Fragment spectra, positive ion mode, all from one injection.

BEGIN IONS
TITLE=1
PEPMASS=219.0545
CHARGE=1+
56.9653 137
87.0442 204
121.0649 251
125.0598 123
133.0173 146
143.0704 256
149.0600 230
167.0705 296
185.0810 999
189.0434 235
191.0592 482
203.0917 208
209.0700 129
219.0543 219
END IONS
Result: Likely calcium adduct ion: CaC7H15O5+. This scan alone may not settle the call. RT = 43 s

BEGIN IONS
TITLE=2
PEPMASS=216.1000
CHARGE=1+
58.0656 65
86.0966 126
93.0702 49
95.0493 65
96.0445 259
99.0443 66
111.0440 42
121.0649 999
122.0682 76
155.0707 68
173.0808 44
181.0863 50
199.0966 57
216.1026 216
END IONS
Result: Ion C11H15NNaO2+, likely [M+Na]+ of C11H15NO2; structure open. Another ion of the same compound would help confirm this. RT = 44 s.
Annotated peaks: 58.0656 C3H8N+ | 86.0966 C5H12N+ | 93.0702 C7H9+ | 95.0493 C6H7O+ | 96.0445 C5H6NO+ | 99.0443 C5H7O2+ | 111.0440 C6H7O2+ | 121.0649 C8H9O+ loss of C3H6NNaO

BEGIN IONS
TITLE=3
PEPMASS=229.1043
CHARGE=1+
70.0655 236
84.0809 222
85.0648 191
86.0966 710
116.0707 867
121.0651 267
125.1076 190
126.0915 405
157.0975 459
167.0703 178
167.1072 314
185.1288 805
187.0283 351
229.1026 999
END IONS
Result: Small ions: 125.1076 C7H13N2+, 86.0966 C5H12N+, 84.0809 C5H10N+. RT = 47 s

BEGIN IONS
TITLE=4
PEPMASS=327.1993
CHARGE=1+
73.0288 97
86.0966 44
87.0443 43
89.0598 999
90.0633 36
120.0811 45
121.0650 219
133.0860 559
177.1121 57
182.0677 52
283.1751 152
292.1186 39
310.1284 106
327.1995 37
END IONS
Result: Tentatively heptaethylene glycol, OCCOCCOCCOCCOCCOCCOCCO (C14H30O8, [M+H]+). Class: Organooxygen compounds. RT = 39 s.
Possible structures for C14H30O8 [M+H]+ (probability): heptaethylene glycol, OCCOCCOCCOCCOCCOCCOCCO: 57% | something else: 43%
Annotated peaks: 73.0288 C3H5O2+ | 87.0443 C4H7O2+ | 89.0598 C4H9O2+ | 121.0650 C8H9O+ | 133.0860 C6H13O3+ | 177.1121 C8H17O4+ | 283.1751 C12H27O7+ loss of C2H4O | 327.1995 C14H31O8+ precursor

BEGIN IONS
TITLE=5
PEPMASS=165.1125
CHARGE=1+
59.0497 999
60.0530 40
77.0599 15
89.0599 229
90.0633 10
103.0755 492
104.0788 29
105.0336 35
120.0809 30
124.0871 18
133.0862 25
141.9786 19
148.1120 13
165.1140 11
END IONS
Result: [M+H]+ of C7H16O4, probably Triethylene glycol monomethyl ether, COCCOCCOCCO. Class: Organooxygen compounds. RT = 46 s.
Possible structures for C7H16O4 [M+H]+ (probability): Triethylene glycol monomethyl ether, COCCOCCOCCO: 74% | something else: 26%
Annotated peaks: 59.0497 C3H7O+ | 89.0599 C4H9O2+ loss of C3H8O2 | 103.0755 C5H11O2+ (*CCOCCOC) | 165.1140 C7H17O4+ precursor

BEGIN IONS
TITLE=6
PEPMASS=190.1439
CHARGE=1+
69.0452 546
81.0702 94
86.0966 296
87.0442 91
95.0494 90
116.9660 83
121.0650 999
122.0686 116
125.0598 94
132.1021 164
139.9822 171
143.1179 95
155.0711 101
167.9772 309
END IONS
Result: Best ion formula, uncertain: C9H20NO3+. Much of the strong signal is not assigned to this ion. RT = 39 s

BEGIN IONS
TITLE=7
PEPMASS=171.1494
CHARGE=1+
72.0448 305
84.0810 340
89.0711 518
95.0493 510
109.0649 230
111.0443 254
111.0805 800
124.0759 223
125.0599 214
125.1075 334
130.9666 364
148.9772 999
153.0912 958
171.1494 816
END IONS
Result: Best ion formula, uncertain: C9H19N2O+. This scan alone may not settle the call. Much of the strong signal is not assigned to this ion. RT = 41 s

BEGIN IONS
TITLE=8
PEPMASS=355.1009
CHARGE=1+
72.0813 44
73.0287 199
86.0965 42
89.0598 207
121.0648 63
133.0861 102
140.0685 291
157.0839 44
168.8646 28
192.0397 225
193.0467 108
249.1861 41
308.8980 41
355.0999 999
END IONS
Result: Losses from the precursor: C6H10O5 to 193.0467. Small ions: 89.0598 C4H9O2+, 86.0965 C5H12N+, 73.0287 C3H5O2+, 72.0813 C4H10N+. RT = 40 s

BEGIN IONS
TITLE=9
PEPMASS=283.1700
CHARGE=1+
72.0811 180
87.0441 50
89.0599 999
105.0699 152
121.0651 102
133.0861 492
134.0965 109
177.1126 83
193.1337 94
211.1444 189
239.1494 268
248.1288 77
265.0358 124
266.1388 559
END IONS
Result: Small ions: 134.0965 C9H12N+, 105.0699 C8H9+, 89.0599 C4H9O2+, 87.0441 C4H7O2+, 72.0811 C4H10N+. RT = 46 s

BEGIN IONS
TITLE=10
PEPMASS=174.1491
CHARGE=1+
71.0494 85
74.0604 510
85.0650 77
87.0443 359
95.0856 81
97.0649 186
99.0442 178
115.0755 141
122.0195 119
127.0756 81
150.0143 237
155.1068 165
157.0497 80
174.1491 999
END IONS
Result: Tentatively CC1(C)CC(O)CC(C)(C)N1O (C9H19NO2, [M+H]+). RT = 40 s.
Possible structures for C9H19NO2 [M+H]+ (probability): CC1(C)CC(O)CC(C)(C)N1O: 55% | 3,3,7,7-tetramethyloxazepan-5-ol, CC1(C)CC(O)CC(C)(C)ON1: 3% | something else: 42%
Annotated peaks: 71.0494 C4H7O+ | 74.0604 C3H8NO+ | 85.0650 C5H9O+ loss of C4H11NO | 87.0443 C4H7O2+ loss of C5H13N | 95.0856 C7H11+ loss of C2H9NO2 | 97.0649 C6H9O+ loss of C3H11NO | 115.0755 C6H11O2+ loss of C3H9N | 174.1491 C9H20NO2+ precursor

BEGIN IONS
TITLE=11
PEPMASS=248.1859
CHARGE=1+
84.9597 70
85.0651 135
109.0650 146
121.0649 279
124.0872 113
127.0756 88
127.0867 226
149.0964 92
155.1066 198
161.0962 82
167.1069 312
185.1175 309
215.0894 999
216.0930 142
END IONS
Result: Ion C12H26NO4+, likely [M+NH4]+ of C12H22O4; structure open. RT = 47 s

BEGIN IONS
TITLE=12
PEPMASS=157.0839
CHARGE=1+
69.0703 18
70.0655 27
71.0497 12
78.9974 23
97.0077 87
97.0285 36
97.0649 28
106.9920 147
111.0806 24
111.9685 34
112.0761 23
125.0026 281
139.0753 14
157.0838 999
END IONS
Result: Best ion formula, uncertain: C6H14NaO3+. RT = 43 s

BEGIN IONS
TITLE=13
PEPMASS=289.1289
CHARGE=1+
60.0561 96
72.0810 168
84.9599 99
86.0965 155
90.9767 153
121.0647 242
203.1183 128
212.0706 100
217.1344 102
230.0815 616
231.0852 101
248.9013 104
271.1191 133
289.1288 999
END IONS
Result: Ion C14H17N4O3+, likely [M+H]+ of C14H16N4O3; structure open. This scan alone may not settle the call. RT = 42 s.
Possible structures for C14H16N4O3 [M+H]+ (probability): Piromidic acid, CCn1cc(C(=O)O)c(=O)c2cnc(N3CCCC3)nc21: 25% | something else: 75%
Annotated peaks: 72.0810 C4H10N+ | 86.0965 C5H12N+ | 121.0647 C8H9O+ | 203.1183 C12H15N2O+ loss of C2H2N2O2 | 212.0706 C13H10NO2+ loss of CH7N3O | 217.1344 C13H17N2O+ loss of CN2O2 | 230.0815 C13H12NO3+ loss of CH5N3 | 271.1191 C14H15N4O2+ loss of H2O | 289.1288 C14H17N4O3+ precursor

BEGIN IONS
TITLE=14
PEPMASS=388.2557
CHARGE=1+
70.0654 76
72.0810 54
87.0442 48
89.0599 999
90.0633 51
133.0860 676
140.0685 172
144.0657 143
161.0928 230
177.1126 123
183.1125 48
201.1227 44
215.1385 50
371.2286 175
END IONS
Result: [M+NH4]+ of C16H34O9, probably Octaethylene glycol, OCCOCCOCCOCCOCCOCCOCCOCCO. Class: Organooxygen compounds. RT = 39 s.
Possible structures for C16H34O9 [M+NH4]+ (probability): Octaethylene glycol, OCCOCCOCCOCCOCCOCCOCCOCCO: 76% | CCOCCOCCOCCOOCCOCCOCCOCCO: 3% | something else: 21%
Annotated peaks: 87.0442 C4H7O2+ | 89.0599 C4H9O2+ (*CCOCCO) | 133.0860 C6H13O3+ (*CCOCCOCCO) | 177.1126 C8H17O4+ (*CCOCCOCCOCCO) | 371.2286 C16H35O9+ loss of NH3

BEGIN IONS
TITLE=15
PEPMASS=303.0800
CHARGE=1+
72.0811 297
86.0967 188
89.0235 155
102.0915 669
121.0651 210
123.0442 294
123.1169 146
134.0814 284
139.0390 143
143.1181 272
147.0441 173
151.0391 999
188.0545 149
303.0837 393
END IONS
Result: Tentative formulas, best first: C15H15N2O3S+ (score 0.58, explains 82%). Top candidate: [M+H]+ of C15H14N2O3S. Assuming C15H15N2O3S+: peaks explained: 151.0391 C8H7O3+, 147.0441 C9H7O2+, 139.0390 C7H7O3+, 123.0442 C7H7O2+, 121.0651 C8H9O+, 89.0235 C3H5O3+. RT = 42 s

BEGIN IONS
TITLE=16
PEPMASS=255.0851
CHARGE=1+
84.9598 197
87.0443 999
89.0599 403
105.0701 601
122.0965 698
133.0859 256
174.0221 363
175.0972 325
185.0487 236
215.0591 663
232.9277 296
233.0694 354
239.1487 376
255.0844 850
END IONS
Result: Best ion formula, uncertain: C10H16NaO6+. RT = 46 s

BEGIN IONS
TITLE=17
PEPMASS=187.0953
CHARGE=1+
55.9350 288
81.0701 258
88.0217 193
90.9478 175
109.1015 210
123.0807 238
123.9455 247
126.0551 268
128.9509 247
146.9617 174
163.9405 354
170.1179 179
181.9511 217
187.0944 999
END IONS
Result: Small ions: 109.1015 C8H13+, 81.0701 C6H9+. RT = 45 s

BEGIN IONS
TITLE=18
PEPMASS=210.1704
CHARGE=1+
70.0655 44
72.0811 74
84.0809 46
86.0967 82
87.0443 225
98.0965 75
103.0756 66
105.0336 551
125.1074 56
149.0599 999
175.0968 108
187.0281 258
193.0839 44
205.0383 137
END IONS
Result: Best ion formula, uncertain: C9H24NO4+. This spectrum alone may not be enough to confirm it. Much of the strong signal is not assigned to this ion. RT = 46 s

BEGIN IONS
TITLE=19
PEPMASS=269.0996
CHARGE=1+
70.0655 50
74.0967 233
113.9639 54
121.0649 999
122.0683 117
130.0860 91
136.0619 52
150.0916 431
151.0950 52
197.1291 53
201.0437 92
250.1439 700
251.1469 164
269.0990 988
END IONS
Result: Best ion formula, uncertain: C11H18NaO6+. This scan alone may not settle the call. RT = 38 s

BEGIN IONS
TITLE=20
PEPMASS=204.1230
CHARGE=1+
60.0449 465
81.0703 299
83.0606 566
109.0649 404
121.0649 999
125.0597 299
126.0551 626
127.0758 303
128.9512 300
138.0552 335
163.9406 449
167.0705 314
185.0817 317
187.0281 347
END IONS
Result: Ion formula C9H18NO4+; adduct and structure open. This scan alone may not settle the call. RT = 45 s.
Annotated peaks: 81.0703 C6H9+ | 109.0649 C7H9O+ loss of C2H9NO3 | 121.0649 C8H9O+ loss of CH9NO3 | 125.0597 C7H9O2+ loss of C2H9NO2 | 127.0758 C7H11O2+ loss of C2H7NO2

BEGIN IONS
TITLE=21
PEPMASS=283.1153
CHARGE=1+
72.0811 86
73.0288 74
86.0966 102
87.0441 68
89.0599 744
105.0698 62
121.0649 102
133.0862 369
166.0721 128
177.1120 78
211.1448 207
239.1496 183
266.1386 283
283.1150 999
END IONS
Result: Small ions: 105.0698 C8H9+, 89.0599 C4H9O2+, 87.0441 C4H7O2+, 86.0966 C5H12N+, 73.0288 C3H5O2+, 72.0811 C4H10N+. RT = 41 s

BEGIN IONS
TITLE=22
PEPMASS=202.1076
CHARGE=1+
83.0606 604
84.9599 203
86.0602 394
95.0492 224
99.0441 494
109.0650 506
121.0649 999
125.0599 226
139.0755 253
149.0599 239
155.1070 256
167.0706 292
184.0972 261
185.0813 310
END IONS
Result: Tentatively 4-(4-oxopentanoylamino)butanoic acid, CC(=O)CCC(=O)NCCCC(=O)O (C9H15NO4, [M+H]+). This scan alone may not settle the call. RT = 46 s.
Possible structures for C9H15NO4 [M+H]+ (probability): 4-(4-oxopentanoylamino)butanoic acid, CC(=O)CCC(=O)NCCCC(=O)O: 57% | something else: 43%
Annotated peaks: 86.0602 C4H8NO+ | 95.0492 C6H7O+ | 99.0441 C5H7O2+ | 109.0650 C7H9O+ loss of C2H7NO3 | 121.0649 C8H9O+ loss of CH7NO3 | 125.0599 C7H9O2+ loss of C2H7NO2 | 139.0755 C8H11O2+ loss of CH5NO2 | 149.0599 C9H9O2+ loss of 2 H2O + NH3 | 167.0706 C9H11O3+ loss of H2O + NH3 | 184.0972 C9H14NO3+ loss of H2O | 185.0813 C9H13O4+ loss of NH3

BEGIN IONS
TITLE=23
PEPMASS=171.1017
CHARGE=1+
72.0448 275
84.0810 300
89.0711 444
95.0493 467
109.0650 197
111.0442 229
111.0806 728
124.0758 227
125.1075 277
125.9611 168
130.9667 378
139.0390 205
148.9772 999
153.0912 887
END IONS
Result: Losses from the precursor: H2O to 153.0912, C2H4O2 to 111.0806. Small ions: 125.1075 C7H13N2+. RT = 41 s

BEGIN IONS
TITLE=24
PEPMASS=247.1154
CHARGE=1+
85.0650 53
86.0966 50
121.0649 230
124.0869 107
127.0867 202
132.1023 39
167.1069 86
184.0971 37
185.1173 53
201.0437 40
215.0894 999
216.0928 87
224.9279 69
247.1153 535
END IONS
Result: Best ion formula, uncertain: C9H20NaO6+. This scan alone may not settle the call. RT = 44 s.
Annotated peaks: 85.0650 C5H9O+ | 121.0649 C8H9O+ | 215.0894 C8H16NaO5+ loss of CH4O | 247.1153 C9H20NaO6+ precursor

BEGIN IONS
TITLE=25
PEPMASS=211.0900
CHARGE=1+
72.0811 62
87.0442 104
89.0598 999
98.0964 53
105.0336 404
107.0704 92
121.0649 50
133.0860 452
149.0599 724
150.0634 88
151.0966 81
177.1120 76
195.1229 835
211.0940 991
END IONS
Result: Small ions: 98.0964 C6H12N+, 72.0811 C4H10N+. RT = 40 s

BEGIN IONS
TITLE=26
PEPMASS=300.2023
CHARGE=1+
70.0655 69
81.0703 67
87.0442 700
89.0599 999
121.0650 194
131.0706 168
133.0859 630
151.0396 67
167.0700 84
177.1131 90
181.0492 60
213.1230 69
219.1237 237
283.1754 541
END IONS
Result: [M+NH4]+ of C12H26O7, probably Hexaethylene glycol, OCCOCCOCCOCCOCCOCCO. Class: Organooxygen compounds. RT = 41 s.
Possible structures for C12H26O7 [M+NH4]+ (probability): Hexaethylene glycol, OCCOCCOCCOCCOCCOCCO: 79% | something else: 21%
Annotated peaks: 81.0703 C6H9+ | 87.0442 C4H7O2+ | 89.0599 C4H9O2+ (*CCOCCO) | 121.0650 C8H9O+ | 131.0706 C6H11O3+ | 133.0859 C6H13O3+ (*CCOCCOCCO) | 219.1237 C10H19O5+ loss of C2H11NO2 | 283.1754 C12H27O7+ loss of NH3

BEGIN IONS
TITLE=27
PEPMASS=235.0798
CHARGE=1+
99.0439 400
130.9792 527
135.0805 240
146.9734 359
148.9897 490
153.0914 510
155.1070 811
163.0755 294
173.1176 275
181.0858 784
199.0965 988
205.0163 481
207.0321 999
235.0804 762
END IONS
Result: Ion formula C8H12N4NaO3+; adduct and structure open. Another ion of the same compound would help confirm this. Much of the strong signal is not assigned to this ion. RT = 44 s

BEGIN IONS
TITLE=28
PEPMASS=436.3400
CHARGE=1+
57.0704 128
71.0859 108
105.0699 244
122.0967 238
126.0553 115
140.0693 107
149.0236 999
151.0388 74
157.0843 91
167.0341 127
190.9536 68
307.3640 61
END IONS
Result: Best ion formula, uncertain: C26H46NO4+. Class: Benzene and substituted derivatives. This scan alone may not settle the call. RT = 42 s.
Annotated peaks: 57.0704 C4H9+ | 71.0859 C5H11+ | 105.0699 C8H9+ | 149.0236 C8H5O3+ | 151.0388 C8H7O3+ | 167.0341 C8H7O4+

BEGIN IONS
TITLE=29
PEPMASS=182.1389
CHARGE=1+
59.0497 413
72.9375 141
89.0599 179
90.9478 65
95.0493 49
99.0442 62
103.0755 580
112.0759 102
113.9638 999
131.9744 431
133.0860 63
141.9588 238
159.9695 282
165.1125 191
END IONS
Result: Ion formula C7H20NO4+; adduct and structure open. Much of the strong signal is not assigned to this ion. RT = 47 s

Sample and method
Source: Homo sapiens
Acquired on: Q Exactive
Study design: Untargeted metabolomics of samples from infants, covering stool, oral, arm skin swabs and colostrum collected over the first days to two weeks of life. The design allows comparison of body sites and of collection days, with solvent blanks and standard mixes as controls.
Run details: extract: ethanol-water (9:1); method: C18 reverse phase, positive ESI, Q Exactive; material: feces; time: day 6
